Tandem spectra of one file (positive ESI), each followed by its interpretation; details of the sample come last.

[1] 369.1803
Big peaks (above 30% of base peak) | 132.0814 [C9H10N+]	136.0763 [C8H10NO+]	178.0869 [C10H12NO2+]	323.1395 [C19H19N2O3+ (C2H6O lost)]	369.1817 [precursor]
Mid-size peaks (5-30%) | 70.0659 [C4H8N+]	107.0498 [C7H7O+]	207.0658 [C11H11O4+]	210.1137 [C11H16NO3+]	217.0987 [C12H13N2O2+]	222.0743	252.1136	305.1522 [C16H21N2O4+ (C5H4 lost)]	327.1721 [C19H23N2O3+ (C2H2O lost)]
-> C21H25N2O4+; most likely C21H24N2O4 as [M+H]+. No structure assigned. RT = 9.4 min

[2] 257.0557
Big peaks (above 30% of base peak) | 81.0343 [C5H5O+]	169.0654 [C12H9O+ (CN2O3 lost)]	229.0863
Mid-size peaks (5-30%) | 197.0604	201.0914	225.0554	229.0614 [C12H9N2O3+ (CO lost)]	257.0548 [precursor]
Small peaks (below 5%) | 141.0703 [C11H9+]
-> Best ion formula, uncertain: C13H9N2O4+. RT = 9.5 min

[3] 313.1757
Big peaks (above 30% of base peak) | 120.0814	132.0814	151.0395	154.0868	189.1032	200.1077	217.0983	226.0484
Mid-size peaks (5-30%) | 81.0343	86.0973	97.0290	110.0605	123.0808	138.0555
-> Small ions: 154.0868 C8H12NO2+, 138.0555 C7H8NO2+, 132.0814 C9H10N+, 123.0808 C8H11O+, 120.0814 C8H10N+, 110.0605 C6H8NO+, 97.0290 C5H5O2+, 86.0973 C5H12N+, 81.0343 C5H5O+. Often a marker: 120.0814 (phenylalanine immonium), 86.0973 (leucine or isoleucine immonium); isomers are possible. RT = 9.5 min

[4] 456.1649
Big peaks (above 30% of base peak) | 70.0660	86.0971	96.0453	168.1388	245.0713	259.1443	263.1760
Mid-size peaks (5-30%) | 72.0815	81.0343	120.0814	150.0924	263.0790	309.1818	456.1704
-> Small ions: 168.1388 C10H18NO+, 150.0924 C9H12NO+, 120.0814 C8H10N+, 96.0453 C5H6NO+, 86.0971 C5H12N+, 81.0343 C5H5O+, 72.0815 C4H10N+, 70.0660 C4H8N+. Often a marker: 120.0814 (phenylalanine immonium), 86.0971 (leucine or isoleucine immonium), 70.0660 (proline immonium); isomers are possible. RT = 9.4 min

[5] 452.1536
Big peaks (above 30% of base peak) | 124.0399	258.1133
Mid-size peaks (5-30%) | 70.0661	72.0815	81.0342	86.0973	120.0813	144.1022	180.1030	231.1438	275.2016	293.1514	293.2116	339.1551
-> Small ions: 144.1022 C7H14NO2+, 124.0399 C6H6NO2+, 120.0813 C8H10N+, 86.0973 C5H12N+, 81.0342 C5H5O+, 72.0815 C4H10N+, 70.0661 C4H8N+. Often a marker: 86.0973 (leucine or isoleucine immonium), 70.0661 (proline immonium); isomers are possible. RT = 9.4 min

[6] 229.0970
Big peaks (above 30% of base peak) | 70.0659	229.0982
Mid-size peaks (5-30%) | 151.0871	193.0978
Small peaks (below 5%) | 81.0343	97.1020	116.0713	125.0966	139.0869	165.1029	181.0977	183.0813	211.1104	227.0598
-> Best ion formula, uncertain: C13H13N2O2+. RT = 9.4 min

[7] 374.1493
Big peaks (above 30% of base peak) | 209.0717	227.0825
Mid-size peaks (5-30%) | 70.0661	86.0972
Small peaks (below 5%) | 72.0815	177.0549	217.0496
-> Candidate ion formulas, none certain: C22H20N3O3+ (score 0.42, explains 70%). Small ions: 86.0972 C5H12N+. RT = 9.5 min

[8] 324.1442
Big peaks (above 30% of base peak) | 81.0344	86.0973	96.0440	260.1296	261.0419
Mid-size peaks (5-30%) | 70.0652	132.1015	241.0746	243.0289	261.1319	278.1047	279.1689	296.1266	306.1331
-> Best ion formula, uncertain: C16H22NO6+. RT = 9.4 min

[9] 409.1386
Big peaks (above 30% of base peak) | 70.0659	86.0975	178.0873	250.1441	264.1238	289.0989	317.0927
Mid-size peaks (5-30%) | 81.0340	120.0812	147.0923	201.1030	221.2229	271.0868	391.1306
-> Candidate ion formulas, none certain: C22H21N2O6+ (score 0.49, explains 84%); C14H25N4O8S+ (score 0.11, explains 93%). Neutral losses: H2O to 391.1306. Small ions: 147.0923 C9H11N2+, 120.0812 C8H10N+, 86.0975 C5H12N+, 81.0340 C5H5O+, 70.0659 C4H8N+. Often a marker: 86.0975 (leucine or isoleucine immonium), 70.0659 (proline immonium); isomers are possible. RT = 9.5 min

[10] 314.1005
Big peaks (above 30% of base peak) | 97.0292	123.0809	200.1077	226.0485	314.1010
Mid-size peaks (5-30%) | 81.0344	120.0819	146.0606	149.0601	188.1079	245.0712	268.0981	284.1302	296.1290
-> Candidate ion formulas, none certain: C15H15F3NO3+ (score 0.32, explains 70%). Small ions: 123.0809 C8H11O+, 120.0819 C8H10N+, 97.0292 C5H5O2+, 81.0344 C5H5O+. RT = 9.4 min

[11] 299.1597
Big peaks (above 30% of base peak) | 70.0661 [C4H8N+]	86.0972 [C5H12N+]	116.0710 [C5H10NO2+]	140.1075 [C8H14NO+]	140.1436 [C9H18N+]	154.0864 [C8H12NO2+]	180.1388 [C11H18NO+]	211.0515	229.0618	249.0926	254.1392 [C13H20NO4+ (CH3NO lost)]	282.0786
Mid-size peaks (5-30%) | 241.0655	254.0822
-> Best ion formula, uncertain: C14H23N2O5+. This scan alone may not settle the call. RT = 9.5 min

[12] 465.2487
Big peaks (above 30% of base peak) | 272.1768 [C16H22N3O+]
Mid-size peaks (5-30%) | 70.0657 [C4H8N+]	81.0343 [C5H5O+]	86.0972 [C5H12N+]	110.0718 [C5H8N3+]	120.0817 [C8H10N+]	158.1186 [C8H16NO2+]	194.0820 [C10H12NO3+]	318.1830 [C17H24N3O3+]	352.1858
Small peaks (below 5%) | 72.0817 [C4H10N+]	116.0713 [C5H10NO2+]	217.1356	407.2018
-> Best ion formula, uncertain: C26H33N4O4+. RT = 9.4 min

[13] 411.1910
Big peaks (above 30% of base peak) | 411.1924 [precursor]
Mid-size peaks (5-30%) | 70.0658 [C4H8N+]	72.0814 [C4H10N+]	81.0342 [C5H5O+]	86.0973 [C5H12N+]	149.0606 [C9H9O2+]	154.0862 [C8H12NO2+]	177.0556 [C10H9O3+]	217.1341 [C13H17N2O+]	220.9555	235.1448 [C13H19N2O2+]	267.1703	285.0855	307.0574
-> Best ion formula, uncertain: C23H27N2O5+. RT = 9.4 min

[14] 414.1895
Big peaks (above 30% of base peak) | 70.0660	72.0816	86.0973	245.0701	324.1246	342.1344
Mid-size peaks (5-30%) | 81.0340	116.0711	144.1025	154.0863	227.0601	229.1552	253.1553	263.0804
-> Small ions: 144.1025 C7H14NO2+, 116.0711 C5H10NO2+, 86.0973 C5H12N+, 81.0340 C5H5O+, 72.0816 C4H10N+, 70.0660 C4H8N+. Often a marker: 86.0973 (leucine or isoleucine immonium), 70.0660 (proline immonium); isomers are possible. RT = 9.5 min

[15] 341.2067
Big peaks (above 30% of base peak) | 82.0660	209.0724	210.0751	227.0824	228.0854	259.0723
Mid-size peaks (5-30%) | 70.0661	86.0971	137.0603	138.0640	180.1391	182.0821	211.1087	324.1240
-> Best ion formula, uncertain: C17H29N2O5+. This scan alone may not settle the call. RT = 9.5 min

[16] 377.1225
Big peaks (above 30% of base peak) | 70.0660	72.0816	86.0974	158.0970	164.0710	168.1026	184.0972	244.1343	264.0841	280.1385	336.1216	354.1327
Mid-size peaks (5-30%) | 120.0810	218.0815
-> Small ions: 158.0970 C11H12N+, 120.0810 C8H10N+, 86.0974 C5H12N+, 72.0816 C4H10N+, 70.0660 C4H8N+. Often a marker: 120.0810 (phenylalanine immonium), 86.0974 (leucine or isoleucine immonium), 70.0660 (proline immonium); isomers are possible. RT = 9.4 min

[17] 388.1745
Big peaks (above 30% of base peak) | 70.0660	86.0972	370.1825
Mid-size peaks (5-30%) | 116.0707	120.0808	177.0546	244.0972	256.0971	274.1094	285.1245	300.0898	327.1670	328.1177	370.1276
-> Small ions: 120.0808 C8H10N+, 116.0707 C5H10NO2+, 86.0972 C5H12N+, 70.0660 C4H8N+. Often a marker: 120.0808 (phenylalanine immonium), 86.0972 (leucine or isoleucine immonium), 70.0660 (proline immonium); isomers are possible. RT = 9.3 min

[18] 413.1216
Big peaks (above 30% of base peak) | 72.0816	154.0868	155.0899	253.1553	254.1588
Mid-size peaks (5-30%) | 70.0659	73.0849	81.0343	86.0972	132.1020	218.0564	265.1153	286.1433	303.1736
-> Small ions: 154.0868 C8H12NO2+, 86.0972 C5H12N+, 81.0343 C5H5O+, 72.0816 C4H10N+, 70.0659 C4H8N+. Often a marker: 86.0972 (leucine or isoleucine immonium), 70.0659 (proline immonium); isomers are possible. RT = 9.5 min

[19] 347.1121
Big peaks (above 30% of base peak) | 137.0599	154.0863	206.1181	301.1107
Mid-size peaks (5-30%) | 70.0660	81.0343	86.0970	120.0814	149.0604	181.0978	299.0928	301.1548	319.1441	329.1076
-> Small ions: 120.0814 C8H10N+, 86.0970 C5H12N+, 81.0343 C5H5O+, 70.0660 C4H8N+. Often a marker: 120.0814 (phenylalanine immonium), 86.0970 (leucine or isoleucine immonium); isomers are possible. RT = 9.5 min

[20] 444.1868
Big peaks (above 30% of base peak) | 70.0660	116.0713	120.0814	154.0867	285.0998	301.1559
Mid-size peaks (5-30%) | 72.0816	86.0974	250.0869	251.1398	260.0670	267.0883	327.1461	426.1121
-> Neutral losses: C12H20O10 to 120.0814. Small ions: 154.0867 C8H12NO2+, 120.0814 C8H10N+, 116.0713 C5H10NO2+, 86.0974 C5H12N+, 72.0816 C4H10N+, 70.0660 C4H8N+. Often a marker: 120.0814 (phenylalanine immonium), 86.0974 (leucine or isoleucine immonium), 70.0660 (proline immonium); isomers are possible. RT = 9.5 min

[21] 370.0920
Big peaks (above 30% of base peak) | 140.0711 [C7H10NO2+]	227.1760	254.0816 [C15H12NO3+]	306.0779 [C18H12NO4+ (CH2O2 + H2O lost)]
Mid-size peaks (5-30%) | 70.0658 [C4H8N+]	81.0341 [C5H5O+]	86.0973	112.0763	212.1289	280.0939	324.0856	324.1261	335.1963	352.0818 [C19H14NO6+ (H2O lost)]
-> Best ion formula, uncertain: C19H16NO7+. RT = 9.5 min

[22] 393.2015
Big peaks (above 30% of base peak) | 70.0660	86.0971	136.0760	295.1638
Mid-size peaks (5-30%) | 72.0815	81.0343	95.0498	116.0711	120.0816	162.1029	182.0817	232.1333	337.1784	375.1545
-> Small ions: 162.1029 C9H12N3+, 136.0760 C8H10NO+, 120.0816 C8H10N+, 116.0711 C5H10NO2+, 95.0498 C6H7O+, 86.0971 C5H12N+, 81.0343 C5H5O+, 72.0815 C4H10N+, 70.0660 C4H8N+. Often a marker: 136.0760 (tyrosine immonium), 120.0816 (phenylalanine immonium), 86.0971 (leucine or isoleucine immonium); isomers are possible. RT = 9.5 min

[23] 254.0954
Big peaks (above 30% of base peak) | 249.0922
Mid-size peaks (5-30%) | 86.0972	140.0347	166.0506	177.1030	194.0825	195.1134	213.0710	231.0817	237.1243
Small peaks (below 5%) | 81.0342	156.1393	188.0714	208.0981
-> Small ions: 86.0972 C5H12N+. RT = 9.4 min

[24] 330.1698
Big peaks (above 30% of base peak) | 86.0972 [C5H12N+]	244.1184	330.1727 [precursor]
Mid-size peaks (5-30%) | 70.0658 [C4H8N+]	72.0814 [C4H10N+]	87.1005	95.0133 [C5H3O2+]	143.0582	201.0552 [C12H9O3+]	303.1043	312.0880	312.1269	312.1612 [C19H22NO3+ (H2O lost)]	315.0882
-> Best ion formula, uncertain: C19H24NO4+. RT = 9.4 min

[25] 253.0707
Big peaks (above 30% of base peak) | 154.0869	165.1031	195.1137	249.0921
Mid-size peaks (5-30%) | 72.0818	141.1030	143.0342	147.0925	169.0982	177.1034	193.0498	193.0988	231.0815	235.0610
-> Neutral losses: H2O to 235.0610. RT = 9.4 min

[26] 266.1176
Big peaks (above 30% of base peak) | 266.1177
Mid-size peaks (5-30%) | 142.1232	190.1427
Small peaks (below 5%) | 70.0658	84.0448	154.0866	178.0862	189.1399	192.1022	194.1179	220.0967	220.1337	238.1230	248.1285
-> Neutral losses: CO to 238.1230. Small ions: 142.1232 C8H16NO+, 84.0448 C4H6NO+, 70.0658 C4H8N+. Often a marker: 84.0448 (glutamate or glutamine fragment), 70.0658 (proline immonium); isomers are possible. RT = 9.4 min

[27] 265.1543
Big peaks (above 30% of base peak) | 189.0550	189.1392 [C12H17N2+ (C2H4O3 lost)]	265.1550 [precursor]
Mid-size peaks (5-30%) | 72.0816 [C4H10N+]	120.0814 [C8H10N+]	153.0551 [C8H9O3+]	166.0866 [C9H12NO2+ (C5H9NO lost)]	190.1424	242.1374
Small peaks (below 5%) | 81.0341 [C5H5O+]	175.0394	220.1331	247.1427	248.1285 [C14H18NO3+ (NH3 lost)]
-> C14H21N2O3+; most likely C14H20N2O3 as [M+H]+. No structure assigned. RT = 9.4 min

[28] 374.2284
Big peaks (above 30% of base peak) | 72.0816 [C4H10N+]	86.0972 [C5H12N+]	177.0554 [C10H9O3+]
Mid-size peaks (5-30%) | 70.0660 [C4H8N+]	132.1022 [C6H14NO2+]	147.0925 [C9H11N2+]	170.1182 [C9H16NO2+]	181.0982 [C9H13N2O2+]	184.1339 [C10H18NO2+]	200.1085 [C13H14NO+]	230.1184 [C14H16NO2+]	243.1140 [C14H15N2O2+]	328.1179	356.1506
-> Best ion formula, uncertain: C17H32N3O6+. RT = 9.4 min

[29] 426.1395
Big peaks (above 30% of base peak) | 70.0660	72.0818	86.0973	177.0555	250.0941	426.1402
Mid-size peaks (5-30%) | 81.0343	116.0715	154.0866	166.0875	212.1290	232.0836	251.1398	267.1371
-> Small ions: 166.0875 C9H12NO2+, 116.0715 C5H10NO2+, 86.0973 C5H12N+, 81.0343 C5H5O+, 70.0660 C4H8N+. Often a marker: 86.0973 (leucine or isoleucine immonium), 70.0660 (proline immonium); isomers are possible. RT = 9.5 min

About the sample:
Source given for the study: cereal vinegar sediment (food)
Acquired on: Q Exactive HF-X
Sample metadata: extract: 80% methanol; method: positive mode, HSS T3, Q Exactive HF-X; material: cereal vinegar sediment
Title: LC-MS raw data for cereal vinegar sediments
